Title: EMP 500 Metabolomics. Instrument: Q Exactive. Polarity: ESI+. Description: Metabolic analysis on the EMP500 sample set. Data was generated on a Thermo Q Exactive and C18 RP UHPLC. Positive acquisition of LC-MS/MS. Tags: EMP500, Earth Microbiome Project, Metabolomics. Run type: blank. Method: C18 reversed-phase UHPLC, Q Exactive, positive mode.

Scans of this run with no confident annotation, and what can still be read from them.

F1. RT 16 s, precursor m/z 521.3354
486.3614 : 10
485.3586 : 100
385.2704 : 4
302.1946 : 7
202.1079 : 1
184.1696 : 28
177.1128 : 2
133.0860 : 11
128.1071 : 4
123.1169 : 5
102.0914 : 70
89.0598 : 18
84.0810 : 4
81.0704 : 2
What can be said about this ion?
Best ion formula, uncertain: C22H50NO12+. What was isolated is the M+1 isotope of that ion. Estimated probability 0.63.

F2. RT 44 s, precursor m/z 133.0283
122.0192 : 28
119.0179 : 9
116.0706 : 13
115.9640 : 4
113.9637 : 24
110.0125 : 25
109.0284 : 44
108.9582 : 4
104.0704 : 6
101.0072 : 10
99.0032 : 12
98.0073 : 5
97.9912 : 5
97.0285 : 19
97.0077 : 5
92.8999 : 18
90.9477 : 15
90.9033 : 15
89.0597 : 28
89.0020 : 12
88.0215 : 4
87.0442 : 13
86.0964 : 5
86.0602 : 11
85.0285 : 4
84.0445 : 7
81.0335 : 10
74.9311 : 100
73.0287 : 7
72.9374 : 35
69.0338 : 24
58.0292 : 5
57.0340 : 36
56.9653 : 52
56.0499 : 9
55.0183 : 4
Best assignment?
Best ion formula, uncertain: C8H5O2+. Another ion of the same compound would help confirm this. Much of the strong signal is not assigned to this ion.

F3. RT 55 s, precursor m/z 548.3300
443.9442 : 6
313.0119 : 6
259.7208 : 6
177.1133 : 11
133.0859 : 70
114.0514 : 6
89.0597 : 100 C4H9O2+
87.0443 : 6 C4H7O2+
73.0288 : 39 C3H5O2+
50.9724 : 5
Which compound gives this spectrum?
C23H50NO13+; most likely C23H46O13 as [M+NH4]+. No structure assigned. Estimated probability 0.82.
Chance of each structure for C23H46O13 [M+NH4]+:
- O=C(O)CCOCCOCCOCCOCCOCCOCCOCCOCCOCCOCCO: 24%
- COC(=O)COCCOCCOCCOCCOCCOCCOCCOCCOCCOCCO: 19%
- something else: 57%

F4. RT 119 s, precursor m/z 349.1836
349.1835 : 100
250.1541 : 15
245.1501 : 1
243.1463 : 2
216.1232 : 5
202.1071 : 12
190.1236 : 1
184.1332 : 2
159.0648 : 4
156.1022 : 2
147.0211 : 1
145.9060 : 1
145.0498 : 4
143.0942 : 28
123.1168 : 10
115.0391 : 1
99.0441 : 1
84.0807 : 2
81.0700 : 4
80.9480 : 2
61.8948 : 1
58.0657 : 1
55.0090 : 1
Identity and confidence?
Best ion formula, uncertain: C14H30NaO8+. Another ion of the same compound would help confirm this.

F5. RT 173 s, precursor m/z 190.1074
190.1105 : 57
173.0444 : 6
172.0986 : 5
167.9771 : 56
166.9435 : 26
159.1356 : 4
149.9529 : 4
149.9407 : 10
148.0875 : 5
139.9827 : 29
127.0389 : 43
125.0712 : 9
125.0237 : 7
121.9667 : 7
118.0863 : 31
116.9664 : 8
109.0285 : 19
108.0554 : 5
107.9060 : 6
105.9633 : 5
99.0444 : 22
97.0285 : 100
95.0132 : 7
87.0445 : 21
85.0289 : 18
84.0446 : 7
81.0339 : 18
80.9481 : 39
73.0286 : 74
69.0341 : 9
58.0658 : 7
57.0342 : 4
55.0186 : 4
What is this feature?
Mass differences fit C3H9NO2 to 99.0444. By mass alone: 125.0712 C6H9N2O+, 118.0863 C5H12NO2+, 99.0444 C5H7O2+, 87.0445 C4H7O2+, 85.0289 C4H5O2+, 84.0446 C4H6NO+, 73.0286 C3H5O2+, 69.0341 C4H5O+, 58.0658 C3H8N+.

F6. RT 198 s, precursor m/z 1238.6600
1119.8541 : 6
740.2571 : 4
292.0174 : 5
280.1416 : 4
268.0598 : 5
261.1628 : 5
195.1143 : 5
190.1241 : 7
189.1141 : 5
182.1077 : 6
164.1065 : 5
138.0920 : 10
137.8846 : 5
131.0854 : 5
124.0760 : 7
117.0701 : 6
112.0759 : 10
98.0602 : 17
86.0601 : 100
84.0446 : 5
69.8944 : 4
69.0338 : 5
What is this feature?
By mass alone: 138.0920 C8H12NO+, 131.0854 C10H11+, 124.0760 C7H10NO+, 117.0701 C9H9+, 112.0759 C6H10NO+, 98.0602 C5H8NO+, 86.0601 C4H8NO+, 84.0446 C4H6NO+.

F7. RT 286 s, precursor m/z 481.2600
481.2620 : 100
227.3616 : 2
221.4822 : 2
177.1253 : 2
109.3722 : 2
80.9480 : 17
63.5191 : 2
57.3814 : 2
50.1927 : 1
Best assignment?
Composition C20H42NaO11+; not identified further. Another ion of the same compound would help confirm this.

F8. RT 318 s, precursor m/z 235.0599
235.0600 : 3 precursor
189.0549 : 3
179.1067 : 3
121.0286 : 3
109.0284 : 100 C6H5O2+
103.8834 : 1
103.0390 : 2
88.0215 : 2
87.0440 : 3
82.9453 : 2
81.0336 : 41 C5H5O+
80.9479 : 3
73.0287 : 4
64.0161 : 2
57.0704 : 6
53.0390 : 1
51.9178 : 1
Best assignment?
[M+H]+ of C12H10O5; a weak lead is Cirsiumaldehyde, O=Cc1ccc(COCc2ccc(C=O)o2)o1 or something close to it. Estimated probability 0.58.
Chance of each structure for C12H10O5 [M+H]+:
- Cirsiumaldehyde, O=Cc1ccc(COCc2ccc(C=O)o2)o1: 28%
- something else: 72%

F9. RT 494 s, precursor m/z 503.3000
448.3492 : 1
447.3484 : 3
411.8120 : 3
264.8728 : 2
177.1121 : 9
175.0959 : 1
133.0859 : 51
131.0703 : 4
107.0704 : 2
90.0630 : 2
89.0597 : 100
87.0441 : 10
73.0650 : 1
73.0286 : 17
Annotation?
Ranked ion formulas (unconfirmed): C29H43O7+, score 0.72. Top candidate: [M+H]+ of C29H42O7. If C29H43O7+: fragment formulas: 87.0441 C4H7O2+, 73.0286 C3H5O2+.
